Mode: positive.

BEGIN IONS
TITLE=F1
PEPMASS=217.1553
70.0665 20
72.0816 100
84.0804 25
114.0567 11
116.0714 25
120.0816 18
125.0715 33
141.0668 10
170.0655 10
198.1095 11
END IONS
Likely formula C10H20N2O3 ([M+H]+, ion C10H21N2O3+). Likely class: Carboxylic acids and derivatives. Retention time: 27 s.
Peaks:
72.0816 = C4H10N+
84.0804 = C5H10N+
116.0714 = C5H10NO2+
120.0816 = C8H10N+

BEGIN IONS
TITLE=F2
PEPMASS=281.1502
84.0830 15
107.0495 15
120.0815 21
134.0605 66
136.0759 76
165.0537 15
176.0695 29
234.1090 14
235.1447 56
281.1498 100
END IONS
Likely formula C14H20N2O4 ([M+H]+, ion C14H21N2O4+). Likely class: Carboxylic acids and derivatives. Retention time: 37 s.
Candidates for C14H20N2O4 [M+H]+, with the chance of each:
CCCNCC(=O)NC(Cc1ccc(O)cc1)C(=O)O: 0.11
CC(C)NCC(=O)NC(Cc1ccc(O)cc1)C(=O)O: 0.08
2-(5-aminopentanoylamino)-3-(4-hydroxyphenyl)propanoic acid, NCCCCC(=O)NC(Cc1ccc(O)cc1)C(=O)O: 0.07
other: 0.74
Peaks:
107.0495 = C7H7O+
120.0815 = C8H10N+
134.0605 = C8H8NO+
136.0759 = C8H10NO+
235.1447 = C13H19N2O2+
281.1498 = C14H21N2O4+ (precursor)

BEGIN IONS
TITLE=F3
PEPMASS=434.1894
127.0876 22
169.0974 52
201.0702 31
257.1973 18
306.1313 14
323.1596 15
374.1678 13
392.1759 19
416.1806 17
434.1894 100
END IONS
Likely formula C17H31N5O4S2 ([M+H]+, ion C17H32N5O4S2+). A better scan would help confirm this. Retention time: 27 s.
Peaks:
127.0876 = C6H11N2O+
169.0974 = C8H13N2O2+
257.1973 = C12H25N4O2+
306.1313 = C12H24N3O2S2+
374.1678 = C15H28N5O2S2+
416.1806 = C17H30N5O3S2+
434.1894 = C17H32N5O4S2+ (precursor)

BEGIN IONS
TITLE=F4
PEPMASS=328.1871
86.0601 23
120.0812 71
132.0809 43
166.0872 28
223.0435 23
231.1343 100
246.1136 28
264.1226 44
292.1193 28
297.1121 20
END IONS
Small ions: 132.0809 C9H10N+, 120.0812 C8H10N+, 86.0601 C4H8NO+. Often a marker: 120.0812 (phenylalanine immonium); isomers are possible. Retention time: 29 s.

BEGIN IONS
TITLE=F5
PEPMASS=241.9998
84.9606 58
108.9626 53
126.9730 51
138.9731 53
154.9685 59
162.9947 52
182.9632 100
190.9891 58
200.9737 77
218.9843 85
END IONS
Likely inorganic or metal-containing ion. Retention time: 13 s.

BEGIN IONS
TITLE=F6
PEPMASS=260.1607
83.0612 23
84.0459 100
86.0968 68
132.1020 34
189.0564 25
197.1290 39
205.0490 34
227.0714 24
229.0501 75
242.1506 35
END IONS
The ion is C11H22N3O4+. A better scan would help confirm this. Some main peaks are unassigned, so the spectrum may be mixed. Retention time: 35 s.

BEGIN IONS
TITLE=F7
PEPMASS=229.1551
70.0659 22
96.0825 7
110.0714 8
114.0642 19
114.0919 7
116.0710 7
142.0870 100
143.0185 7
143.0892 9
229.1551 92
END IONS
Likely formula C11H20N2O3 ([M+H]+, ion C11H21N2O3+). Retention time: 16 s.
Peaks:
70.0659 = C4H8N+
114.0919 = C6H12NO+
116.0710 = C5H10NO2+
142.0870 = C7H12NO2+
229.1551 = C11H21N2O3+ (precursor)

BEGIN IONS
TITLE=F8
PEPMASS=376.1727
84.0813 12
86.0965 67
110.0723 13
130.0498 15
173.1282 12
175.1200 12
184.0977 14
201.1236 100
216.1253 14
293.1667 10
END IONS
Best ion formula, uncertain: C15H26N3O8+. Retention time: 41 s.
Candidates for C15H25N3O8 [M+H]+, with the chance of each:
Leu-Asp-Glu, CC(C)CC(N)C(=O)NC(CC(=O)O)C(=O)NC(CCC(=O)O)C(=O)O: 0.23
Asp-Ile-Glu, CCC(C)C(NC(=O)C(N)CC(=O)O)C(=O)NC(CCC(=O)O)C(=O)O: 0.09
Asp-Leu-Glu, CC(C)CC(NC(=O)C(N)CC(=O)O)C(=O)NC(CCC(=O)O)C(=O)O: 0.06
Ile-Asp-Glu, CCC(C)C(N)C(=O)NC(CC(=O)O)C(=O)NC(CCC(=O)O)C(=O)O: 0.03
other: 0.59
Peaks:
84.0813 = C5H10N+
86.0965 = C5H12N+
110.0723 = C5H8N3+
130.0498 = C5H8NO3+
173.1282 = C8H17N2O2+
184.0977 = C9H14NO3+
201.1236 = C9H17N2O3+

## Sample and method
Source: Mus musculus
Instrument: maXis
Material: feces
Extract: 50% methanol
Health: unhealthy (Salmonella infected)
Time: day 15
Method: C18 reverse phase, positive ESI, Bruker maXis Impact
Treatment: Salmonella infection
Sex: female
Data set: SEED - Mouse Fecal Samples
